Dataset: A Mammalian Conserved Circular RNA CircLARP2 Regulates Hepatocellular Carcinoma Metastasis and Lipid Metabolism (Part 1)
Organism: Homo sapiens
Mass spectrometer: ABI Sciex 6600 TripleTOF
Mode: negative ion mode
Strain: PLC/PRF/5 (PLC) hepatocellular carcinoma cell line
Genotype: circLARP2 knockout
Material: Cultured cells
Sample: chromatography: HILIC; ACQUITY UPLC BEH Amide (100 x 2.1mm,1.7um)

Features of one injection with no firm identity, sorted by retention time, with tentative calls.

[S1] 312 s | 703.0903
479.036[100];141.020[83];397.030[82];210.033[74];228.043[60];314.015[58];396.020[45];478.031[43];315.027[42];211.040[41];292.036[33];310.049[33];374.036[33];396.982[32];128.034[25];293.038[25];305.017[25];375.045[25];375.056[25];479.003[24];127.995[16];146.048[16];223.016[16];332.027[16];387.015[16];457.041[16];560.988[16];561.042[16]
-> Low-mass fragments fit 141.020 C6H5O4-, 128.034 C5H6NO3-. Ranked ion formulas (unconfirmed): C21H29N4O19P2- 0.33. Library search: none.

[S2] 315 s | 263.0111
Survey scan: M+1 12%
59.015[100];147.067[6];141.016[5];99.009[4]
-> Probably not a sample metabolite as such: salt cluster ion, C6H10O7Na3-. Confidence 0.97.

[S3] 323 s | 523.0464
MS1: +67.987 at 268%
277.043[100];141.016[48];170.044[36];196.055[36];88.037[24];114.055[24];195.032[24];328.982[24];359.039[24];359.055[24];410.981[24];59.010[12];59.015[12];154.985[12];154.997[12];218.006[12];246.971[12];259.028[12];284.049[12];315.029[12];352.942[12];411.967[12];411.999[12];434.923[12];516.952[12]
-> Low-mass fragments fit 114.055 C5H8NO2-, 59.015 C2H3O2-. No formula scored well. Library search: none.
